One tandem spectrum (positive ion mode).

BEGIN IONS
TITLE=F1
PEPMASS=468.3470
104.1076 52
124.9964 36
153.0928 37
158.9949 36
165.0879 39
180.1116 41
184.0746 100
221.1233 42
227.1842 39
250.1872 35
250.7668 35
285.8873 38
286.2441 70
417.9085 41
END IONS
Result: Ion formula probably C23H51NO6P+. The call may need more than this one scan. Some main peaks are unassigned, so the spectrum may be mixed. Observed at 6.4 min.

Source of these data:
Listed for the study as a whole: Acropora, Porites
Instrument: maXis
Preparation in this study: Tissue discs extracted in 70% methanol/30% water; Bruker maXis qTOF, water-acetonitrile gradient with 0.1% formic acid, 0.5 ml/min, positive mode data-dependent MS/MS.
Material: coral or algae tissue disc
Method: maXis qTOF positive mode
Transect sample: B
Setting: Malden island
Extract: 70% methanol
Dataset: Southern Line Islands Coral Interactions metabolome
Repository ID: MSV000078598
